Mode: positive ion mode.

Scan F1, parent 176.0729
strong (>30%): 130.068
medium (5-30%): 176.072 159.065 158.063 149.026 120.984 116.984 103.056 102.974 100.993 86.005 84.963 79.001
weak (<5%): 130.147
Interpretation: Ranked ion formulas (unconfirmed): C7H14NO2S+ 0.76. Top candidate: [M+H]+ of C7H13NO2S. Assuming C7H14NO2S+: fragment formulas: 158.063 C7H12NOS+, 130.068 C6H12NS+, 103.056 C5H11S+, 86.005 C3H4NS+. Mass differences fit H2O to 158.063, CH2O2 to 130.068. RT = 1.2 min

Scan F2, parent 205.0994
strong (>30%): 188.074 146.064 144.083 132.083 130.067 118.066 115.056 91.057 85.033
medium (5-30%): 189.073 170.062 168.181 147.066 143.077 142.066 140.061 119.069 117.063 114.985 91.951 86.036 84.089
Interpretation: Composition C11H13N2O2+; not identified further. A better scan would help confirm this. Much of the strong signal is not assigned to this ion. RT = 1.2 min

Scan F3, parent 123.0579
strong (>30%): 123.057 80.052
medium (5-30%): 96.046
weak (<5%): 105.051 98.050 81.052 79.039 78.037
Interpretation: Mass differences fit HCN to 96.046, HNCO to 80.052. By mass alone: 96.046 C5H6NO+. RT = 1.3 min

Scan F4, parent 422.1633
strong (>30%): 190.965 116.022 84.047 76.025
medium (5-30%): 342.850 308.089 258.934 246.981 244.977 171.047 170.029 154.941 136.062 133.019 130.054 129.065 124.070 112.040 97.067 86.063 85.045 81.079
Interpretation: Ion formula probably C16H28N3O8S+. A better scan would help confirm this. Confidence 0.72. RT = 1.4 min.
Assigned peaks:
m/z 190.965 C5H3O6S+
m/z 171.047 C8H11O2S+
m/z 136.062 C4H10NO4+
m/z 129.065 C5H9N2O2+
m/z 112.040 C5H6NO2+

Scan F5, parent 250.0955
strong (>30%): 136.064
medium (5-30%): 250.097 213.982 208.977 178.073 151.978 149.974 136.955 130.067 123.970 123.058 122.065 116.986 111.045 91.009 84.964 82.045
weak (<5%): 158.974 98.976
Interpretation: Ion C10H12N5O3+, likely [M+H]+ of C10H11N5O3; structure open. A better scan would help confirm this. Confidence 0.76. RT = 1.4 min.
Assigned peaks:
m/z 178.073 C7H8N5O+ (C3H4O2 lost)
m/z 111.045 C6H7O2+

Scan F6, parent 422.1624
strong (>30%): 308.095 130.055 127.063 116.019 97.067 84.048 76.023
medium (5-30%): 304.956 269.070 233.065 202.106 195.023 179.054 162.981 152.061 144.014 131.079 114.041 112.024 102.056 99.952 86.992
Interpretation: Ion C16H28N3O8S+, likely [M+H]+ of C16H27N3O8S; structure open. A better scan would help confirm this. Confidence 0.70. RT = 1.5 min.
Assigned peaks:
m/z 308.095 C15H18NO4S+
m/z 269.070 C9H17O7S+
m/z 202.106 C9H16NO4+
m/z 162.981 C3H3N2O4S+
m/z 144.014 CH6NO7+
m/z 112.024 CH6NO5+
m/z 102.056 C4H8NO2+
m/z 76.023 C2H6NS+

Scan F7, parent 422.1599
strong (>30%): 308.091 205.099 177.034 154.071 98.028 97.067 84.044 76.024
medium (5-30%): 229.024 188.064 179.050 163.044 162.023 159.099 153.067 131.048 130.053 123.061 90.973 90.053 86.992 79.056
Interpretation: Ion C16H28N3O8S+, likely [M+H]+ of C16H27N3O8S; structure open. A better scan would help confirm this. Confidence 0.71. RT = 1.5 min.
Assigned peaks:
m/z 163.044 C6H11O3S+
m/z 162.023 C5H8NO3S+
m/z 154.071 C4H12NO5+
m/z 153.067 C7H9N2O2+
m/z 90.053 C3H8NO2+
m/z 84.044 C4H6NO+

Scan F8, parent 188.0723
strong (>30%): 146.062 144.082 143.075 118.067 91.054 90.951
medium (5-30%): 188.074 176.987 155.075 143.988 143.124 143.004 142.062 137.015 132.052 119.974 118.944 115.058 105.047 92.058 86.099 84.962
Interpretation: Composition C11H10NO2+; not identified further. Much of the strong signal is not assigned to this ion. RT = 1.5 min

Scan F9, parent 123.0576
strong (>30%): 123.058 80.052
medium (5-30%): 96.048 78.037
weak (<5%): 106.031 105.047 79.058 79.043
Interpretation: Ion formula probably C4H12O2P+. Possibly formed in the source. RT = 1.5 min

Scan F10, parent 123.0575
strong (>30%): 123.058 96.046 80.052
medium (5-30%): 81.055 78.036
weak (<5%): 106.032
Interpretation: Mass differences fit HCN to 96.046, HNCO to 80.052, CH3NO to 78.036. By mass alone: 96.046 C5H6NO+. RT = 1.5 min

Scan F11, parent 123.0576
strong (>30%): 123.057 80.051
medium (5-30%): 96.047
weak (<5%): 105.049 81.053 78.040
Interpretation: Mass differences fit HCN to 96.047, HNCO to 80.051. RT = 1.6 min

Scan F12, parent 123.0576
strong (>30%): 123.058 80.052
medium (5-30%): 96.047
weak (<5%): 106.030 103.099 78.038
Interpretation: Mass differences fit HCN to 96.047, HNCO to 80.052. RT = 1.6 min

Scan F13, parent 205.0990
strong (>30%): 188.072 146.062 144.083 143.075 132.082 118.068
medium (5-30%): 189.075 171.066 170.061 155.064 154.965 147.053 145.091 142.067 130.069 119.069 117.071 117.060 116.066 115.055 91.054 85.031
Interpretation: Composition C11H13N2O2+; not identified further. A better scan would help confirm this. Much of the strong signal is not assigned to this ion. RT = 1.7 min

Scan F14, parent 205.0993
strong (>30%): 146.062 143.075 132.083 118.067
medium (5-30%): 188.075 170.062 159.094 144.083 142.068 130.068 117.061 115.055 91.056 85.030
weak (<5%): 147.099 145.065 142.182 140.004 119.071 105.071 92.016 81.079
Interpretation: Ion formula probably C11H13N2O2+. A better scan would help confirm this. Much of the strong signal is not assigned to this ion. RT = 1.7 min

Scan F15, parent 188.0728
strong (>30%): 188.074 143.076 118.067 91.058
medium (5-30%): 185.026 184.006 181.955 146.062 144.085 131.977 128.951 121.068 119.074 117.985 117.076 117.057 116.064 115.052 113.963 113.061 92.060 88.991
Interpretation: Composition C11H10NO2+; not identified further. A better scan would help confirm this. Much of the strong signal is not assigned to this ion. RT = 1.7 min

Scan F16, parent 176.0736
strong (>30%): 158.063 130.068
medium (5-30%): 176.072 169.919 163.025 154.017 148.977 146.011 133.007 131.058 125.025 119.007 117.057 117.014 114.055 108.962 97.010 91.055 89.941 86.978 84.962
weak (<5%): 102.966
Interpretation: Ion formula probably C7H14NO2S+. Confidence 0.66. RT = 1.7 min.
Assigned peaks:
m/z 158.063 C7H12NOS+ (H2O lost)
m/z 130.068 C6H12NS+ (CH2O2 lost)
m/z 114.055 C5H8NO2+ (C2H6S lost)
m/z 97.010 C5H5S+ (C2H9NO2 lost)
m/z 91.055 C7H7+ (H7NO2S lost)

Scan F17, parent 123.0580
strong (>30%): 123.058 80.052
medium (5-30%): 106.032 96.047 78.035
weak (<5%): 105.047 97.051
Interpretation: Ion formula probably C4H12O2P+. Possibly formed in the source. RT = 1.8 min

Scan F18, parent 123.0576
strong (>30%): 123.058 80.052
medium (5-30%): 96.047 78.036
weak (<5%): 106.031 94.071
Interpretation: Mass differences fit HCN to 96.047, HNCO to 80.052, CH3NO to 78.036. RT = 1.9 min

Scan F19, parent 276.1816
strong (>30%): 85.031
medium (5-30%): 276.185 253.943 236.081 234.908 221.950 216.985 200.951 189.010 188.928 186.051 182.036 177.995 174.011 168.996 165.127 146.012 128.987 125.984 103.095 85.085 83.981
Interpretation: Ion formula probably C13H26NO5+. A better scan would help confirm this. Much of the strong signal is not assigned to this ion. RT = 1.9 min

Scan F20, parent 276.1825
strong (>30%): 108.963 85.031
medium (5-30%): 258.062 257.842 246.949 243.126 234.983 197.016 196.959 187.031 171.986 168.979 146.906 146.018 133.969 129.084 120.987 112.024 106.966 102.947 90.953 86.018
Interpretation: Ion formula probably C13H26NO5+. A better scan would help confirm this. Much of the strong signal is not assigned to this ion. RT = 1.9 min

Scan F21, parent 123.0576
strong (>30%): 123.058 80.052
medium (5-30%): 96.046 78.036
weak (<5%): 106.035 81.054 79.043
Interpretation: Ion formula probably C3H11N2OS+. Possibly formed in the source. RT = 2.0 min

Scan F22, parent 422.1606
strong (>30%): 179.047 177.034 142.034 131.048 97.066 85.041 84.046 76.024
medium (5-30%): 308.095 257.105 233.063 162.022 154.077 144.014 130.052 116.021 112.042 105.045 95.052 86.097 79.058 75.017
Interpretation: Ion C16H28N3O8S+, likely [M+H]+ of C16H27N3O8S; structure open. Confidence 0.74. RT = 2.0 min.
Assigned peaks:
m/z 308.095 C15H18NO4S+
m/z 257.105 C9H21O6S+
m/z 233.063 C13H13O2S+
m/z 179.047 C5H11N2O3S+
m/z 162.022 C5H8NO3S+
m/z 144.014 CH6NO7+
m/z 142.034 C2H8NO6+
m/z 105.045 C6H5N2+
m/z 97.066 C6H9O+
m/z 86.097 C5H12N+
m/z 84.046 C4H6NO+

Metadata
Source: Mus musculus
MS platform: maXis
Preparation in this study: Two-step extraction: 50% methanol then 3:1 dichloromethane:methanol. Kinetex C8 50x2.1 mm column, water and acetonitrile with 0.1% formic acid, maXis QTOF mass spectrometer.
Health: uninfected control
Material: heart tissue
Dataset: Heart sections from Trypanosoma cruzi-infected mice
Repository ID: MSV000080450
